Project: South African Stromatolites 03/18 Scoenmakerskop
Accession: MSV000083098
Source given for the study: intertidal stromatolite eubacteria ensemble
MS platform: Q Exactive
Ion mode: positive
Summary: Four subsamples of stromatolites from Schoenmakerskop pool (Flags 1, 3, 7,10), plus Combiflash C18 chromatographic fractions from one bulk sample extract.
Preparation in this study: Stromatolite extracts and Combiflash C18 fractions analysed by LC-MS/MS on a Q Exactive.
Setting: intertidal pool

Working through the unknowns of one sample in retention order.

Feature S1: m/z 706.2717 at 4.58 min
689.245:100 (C34H41O15+)
155.071:75 (C8H11O3+)
193.050:43 (C10H9O4+)
237.076:39 (C12H13O5+)
149.023:27 (C8H5O3+)
429.118:15 (C22H21O9+)
217.107:14 (C10H17O5+)
385.093:14 (C20H17O8+)
645.219:13 (C32H37O14+)
173.081:11 (C8H13O4+)
Result: C34H44NO15+; most likely C34H40O15 as [M+NH4]+. No structure assigned.

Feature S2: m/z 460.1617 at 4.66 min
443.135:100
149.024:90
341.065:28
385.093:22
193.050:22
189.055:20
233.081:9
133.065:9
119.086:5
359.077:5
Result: Mass differences fit NH3 to 443.135. Ranked ion formulas (unconfirmed): C23H26NO9+, score 0.79. The first would be C23H22O9 as [M+NH4]+. Assuming C23H26NO9+: fragment formulas: 443.135 C23H23O9+, 385.093 C20H17O8+, 359.077 C18H15O8+, 341.065 C18H13O7+, 233.081 C13H13O4+, 193.050 C10H9O4+, 189.055 C11H9O3+, 149.024 C8H5O3+, 133.065 C9H9O+, 119.086 C9H11+.

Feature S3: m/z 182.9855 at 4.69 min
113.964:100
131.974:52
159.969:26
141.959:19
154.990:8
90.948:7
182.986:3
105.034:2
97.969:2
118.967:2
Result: Likely inorganic or metal-containing ion.
